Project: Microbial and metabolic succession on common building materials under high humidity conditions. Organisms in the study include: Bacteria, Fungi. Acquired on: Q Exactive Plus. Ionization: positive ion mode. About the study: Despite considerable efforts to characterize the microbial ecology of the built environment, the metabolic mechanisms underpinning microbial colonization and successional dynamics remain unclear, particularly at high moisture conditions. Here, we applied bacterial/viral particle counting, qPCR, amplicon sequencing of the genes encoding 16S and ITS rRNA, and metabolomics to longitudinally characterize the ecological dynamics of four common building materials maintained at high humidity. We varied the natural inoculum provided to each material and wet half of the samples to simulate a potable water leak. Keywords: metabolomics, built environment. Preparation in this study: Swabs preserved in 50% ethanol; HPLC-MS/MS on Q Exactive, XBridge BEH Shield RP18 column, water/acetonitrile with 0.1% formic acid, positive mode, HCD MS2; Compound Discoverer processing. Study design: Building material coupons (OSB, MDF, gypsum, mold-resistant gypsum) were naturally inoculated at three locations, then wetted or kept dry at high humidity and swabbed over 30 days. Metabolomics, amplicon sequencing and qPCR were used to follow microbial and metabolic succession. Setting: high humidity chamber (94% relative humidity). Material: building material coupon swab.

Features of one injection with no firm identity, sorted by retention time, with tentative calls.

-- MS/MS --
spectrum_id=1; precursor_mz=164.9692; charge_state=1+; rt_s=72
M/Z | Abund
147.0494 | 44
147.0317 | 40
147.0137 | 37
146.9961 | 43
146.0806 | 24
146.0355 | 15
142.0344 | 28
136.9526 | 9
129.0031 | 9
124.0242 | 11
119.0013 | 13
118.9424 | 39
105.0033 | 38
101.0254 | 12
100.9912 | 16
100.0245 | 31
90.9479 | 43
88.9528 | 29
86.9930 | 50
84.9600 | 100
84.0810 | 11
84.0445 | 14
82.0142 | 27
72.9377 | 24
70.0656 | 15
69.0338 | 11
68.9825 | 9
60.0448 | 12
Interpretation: No confident formula. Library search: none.

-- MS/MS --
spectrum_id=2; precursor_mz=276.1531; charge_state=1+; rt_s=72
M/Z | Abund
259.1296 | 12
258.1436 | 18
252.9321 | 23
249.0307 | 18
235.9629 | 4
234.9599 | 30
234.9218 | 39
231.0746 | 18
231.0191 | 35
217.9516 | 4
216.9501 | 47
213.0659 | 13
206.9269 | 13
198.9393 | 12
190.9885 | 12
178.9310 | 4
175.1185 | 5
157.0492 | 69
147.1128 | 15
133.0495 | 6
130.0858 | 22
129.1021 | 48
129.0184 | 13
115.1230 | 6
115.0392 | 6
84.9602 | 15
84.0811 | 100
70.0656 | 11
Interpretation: C11H22N3O5+; most likely C11H21N3O5 as [M+H]+. No structure assigned. Class: Carboxylic acids and derivatives.
Peaks: m/z 70.0656 C4H8N+; m/z 84.0811 C5H10N+; m/z 115.0392 C5H7O3+; m/z 115.1230 C6H15N2+; m/z 129.0184 C5H5O4+; m/z 129.1021 C6H13N2O+; m/z 130.0858 C6H12NO2+; m/z 133.0495 C5H9O4+; m/z 147.1128 C6H15N2O2+; m/z 157.0492 C7H9O4+; m/z 258.1436 C11H20N3O4+ (H2O lost); m/z 259.1296 C11H19N2O5+ (NH3 lost)

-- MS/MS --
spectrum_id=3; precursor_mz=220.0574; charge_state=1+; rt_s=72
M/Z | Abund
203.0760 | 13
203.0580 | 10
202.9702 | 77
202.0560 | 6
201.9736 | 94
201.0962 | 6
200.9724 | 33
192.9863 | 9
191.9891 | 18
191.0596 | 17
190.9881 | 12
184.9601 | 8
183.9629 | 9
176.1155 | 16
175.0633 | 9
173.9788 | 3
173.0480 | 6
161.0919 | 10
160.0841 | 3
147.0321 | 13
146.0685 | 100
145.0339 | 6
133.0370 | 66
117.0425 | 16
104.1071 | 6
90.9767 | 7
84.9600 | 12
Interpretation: No confident formula. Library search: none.

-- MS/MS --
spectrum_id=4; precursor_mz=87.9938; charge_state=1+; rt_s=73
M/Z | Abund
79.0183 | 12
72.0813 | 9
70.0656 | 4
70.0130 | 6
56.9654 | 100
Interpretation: No confident formula. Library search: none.

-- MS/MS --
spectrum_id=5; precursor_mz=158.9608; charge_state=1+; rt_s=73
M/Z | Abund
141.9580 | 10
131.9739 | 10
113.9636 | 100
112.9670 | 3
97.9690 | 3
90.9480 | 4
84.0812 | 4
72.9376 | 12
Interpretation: Likely inorganic or metal-containing ion.

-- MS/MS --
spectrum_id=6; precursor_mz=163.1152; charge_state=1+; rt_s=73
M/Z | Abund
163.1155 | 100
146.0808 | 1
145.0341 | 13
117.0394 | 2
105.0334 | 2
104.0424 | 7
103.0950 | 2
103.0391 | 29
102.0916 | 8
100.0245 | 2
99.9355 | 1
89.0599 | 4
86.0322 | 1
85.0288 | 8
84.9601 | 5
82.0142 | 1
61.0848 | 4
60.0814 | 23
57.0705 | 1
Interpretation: Composition C7H16NO3+; not identified further. What was isolated is the M+1 isotope of that ion.

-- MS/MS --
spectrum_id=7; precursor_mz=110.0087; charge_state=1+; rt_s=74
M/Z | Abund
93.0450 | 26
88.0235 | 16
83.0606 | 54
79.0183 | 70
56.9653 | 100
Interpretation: No confident formula. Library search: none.

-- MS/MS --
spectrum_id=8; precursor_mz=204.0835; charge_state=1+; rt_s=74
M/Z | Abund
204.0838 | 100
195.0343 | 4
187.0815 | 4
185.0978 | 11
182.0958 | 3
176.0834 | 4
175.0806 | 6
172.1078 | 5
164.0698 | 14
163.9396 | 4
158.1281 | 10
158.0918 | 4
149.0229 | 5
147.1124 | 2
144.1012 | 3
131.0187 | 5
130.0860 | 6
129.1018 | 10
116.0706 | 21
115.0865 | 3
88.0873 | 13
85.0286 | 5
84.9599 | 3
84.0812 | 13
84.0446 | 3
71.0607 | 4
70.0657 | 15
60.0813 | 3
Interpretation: Composition C6H15NNaO5+; not identified further. This ion alone may not settle the call.

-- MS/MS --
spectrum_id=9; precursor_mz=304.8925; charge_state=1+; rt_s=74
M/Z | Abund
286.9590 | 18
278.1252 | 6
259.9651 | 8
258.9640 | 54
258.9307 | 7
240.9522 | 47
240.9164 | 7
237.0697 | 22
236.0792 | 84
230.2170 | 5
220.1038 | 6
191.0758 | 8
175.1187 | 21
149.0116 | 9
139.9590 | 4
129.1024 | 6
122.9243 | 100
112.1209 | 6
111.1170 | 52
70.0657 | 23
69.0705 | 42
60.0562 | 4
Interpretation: Likely inorganic or metal-containing ion.

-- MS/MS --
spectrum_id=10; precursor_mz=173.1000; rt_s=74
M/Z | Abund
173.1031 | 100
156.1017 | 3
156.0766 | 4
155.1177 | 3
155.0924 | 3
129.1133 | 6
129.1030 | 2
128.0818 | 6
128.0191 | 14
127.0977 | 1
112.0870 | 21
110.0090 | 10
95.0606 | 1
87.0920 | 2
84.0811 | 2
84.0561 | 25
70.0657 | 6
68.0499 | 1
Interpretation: C6H13N4O2+; most likely C6H12N4O2 as [M+H]+. No structure assigned.
Peaks: m/z 68.0499 C4H6N+; m/z 70.0657 C4H8N+; m/z 84.0561 C3H6N3+ (C3H7NO2 lost); m/z 84.0811 C5H10N+ (CH3N3O2 lost); m/z 87.0920 C4H11N2+ (C2H2N2O2 lost); m/z 112.0870 C5H10N3+ (CH3NO2 lost); m/z 127.0977 C5H11N4+ (CH2O2 lost); m/z 128.0818 C5H10N3O+ (CH3NO lost); m/z 129.1133 C5H13N4+ (CO2 lost); m/z 155.0924 C6H11N4O+ (H2O lost); m/z 156.0766 C6H10N3O2+ (NH3 lost); m/z 173.1031 C6H13N4O2+ precursor
Possible structures for C6H12N4O2 [M+H]+ (probability): Capreomycidin, NC1=NCCC(C(N)C(=O)O)N1, p=12%; N=C1NC(CCN)C(C(=O)O)N1 (in silico), p=3%; none of these, p=85%

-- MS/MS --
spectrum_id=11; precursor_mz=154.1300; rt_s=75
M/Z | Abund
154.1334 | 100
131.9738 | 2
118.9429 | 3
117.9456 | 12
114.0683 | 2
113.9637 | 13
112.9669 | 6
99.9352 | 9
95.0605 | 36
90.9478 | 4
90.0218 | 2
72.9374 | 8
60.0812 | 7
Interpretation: By mass alone: 60.0812 C3H10N+. No confident formula. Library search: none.

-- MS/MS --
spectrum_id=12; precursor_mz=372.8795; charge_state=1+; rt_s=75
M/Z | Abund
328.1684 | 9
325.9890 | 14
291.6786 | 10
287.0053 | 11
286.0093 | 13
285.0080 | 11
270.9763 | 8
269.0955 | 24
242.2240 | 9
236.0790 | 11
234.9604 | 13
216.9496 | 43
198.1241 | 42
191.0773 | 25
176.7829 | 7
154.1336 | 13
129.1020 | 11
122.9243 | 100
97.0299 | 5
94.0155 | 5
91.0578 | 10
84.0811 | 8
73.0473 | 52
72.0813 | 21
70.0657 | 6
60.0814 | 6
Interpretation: Likely inorganic or metal-containing ion. This scan alone may not settle the call.

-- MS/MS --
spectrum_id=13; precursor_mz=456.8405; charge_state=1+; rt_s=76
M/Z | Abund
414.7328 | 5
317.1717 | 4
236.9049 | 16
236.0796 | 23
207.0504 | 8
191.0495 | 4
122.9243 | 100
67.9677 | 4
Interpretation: Likely inorganic or metal-containing ion.

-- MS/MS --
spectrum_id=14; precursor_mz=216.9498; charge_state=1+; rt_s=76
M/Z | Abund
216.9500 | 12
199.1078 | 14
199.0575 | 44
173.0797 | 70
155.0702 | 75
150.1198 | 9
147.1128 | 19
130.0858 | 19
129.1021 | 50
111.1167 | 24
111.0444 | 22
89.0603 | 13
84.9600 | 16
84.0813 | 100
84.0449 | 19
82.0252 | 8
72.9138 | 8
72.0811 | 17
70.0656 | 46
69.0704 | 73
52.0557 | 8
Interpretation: No confident formula. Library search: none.

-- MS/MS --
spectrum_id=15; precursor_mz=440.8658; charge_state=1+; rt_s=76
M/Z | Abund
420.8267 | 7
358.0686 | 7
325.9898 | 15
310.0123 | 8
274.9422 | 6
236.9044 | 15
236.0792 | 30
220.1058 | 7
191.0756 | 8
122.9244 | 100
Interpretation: Likely inorganic or metal-containing ion.

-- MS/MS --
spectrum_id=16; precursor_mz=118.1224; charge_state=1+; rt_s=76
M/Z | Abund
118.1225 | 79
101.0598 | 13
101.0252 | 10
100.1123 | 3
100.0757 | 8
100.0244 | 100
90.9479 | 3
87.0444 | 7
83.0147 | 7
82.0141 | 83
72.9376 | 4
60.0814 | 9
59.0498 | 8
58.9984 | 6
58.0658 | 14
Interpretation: Composition C6H16NO+; not identified further. Some main peaks are unassigned, so the spectrum may be mixed.

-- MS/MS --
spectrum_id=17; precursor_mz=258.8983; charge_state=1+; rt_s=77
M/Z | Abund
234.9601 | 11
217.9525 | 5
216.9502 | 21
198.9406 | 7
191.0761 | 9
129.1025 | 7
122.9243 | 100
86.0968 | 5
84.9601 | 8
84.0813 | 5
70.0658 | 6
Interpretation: Likely inorganic or metal-containing ion.

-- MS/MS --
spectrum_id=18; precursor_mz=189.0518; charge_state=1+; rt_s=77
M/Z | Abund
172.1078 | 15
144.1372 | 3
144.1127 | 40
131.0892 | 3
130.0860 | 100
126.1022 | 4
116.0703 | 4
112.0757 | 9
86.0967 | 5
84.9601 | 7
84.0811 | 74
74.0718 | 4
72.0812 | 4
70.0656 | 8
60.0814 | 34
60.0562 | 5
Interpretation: No confident formula. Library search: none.

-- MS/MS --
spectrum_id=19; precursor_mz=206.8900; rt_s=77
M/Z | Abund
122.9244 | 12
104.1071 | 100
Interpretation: Likely inorganic or metal-containing ion. This scan alone may not settle the call.
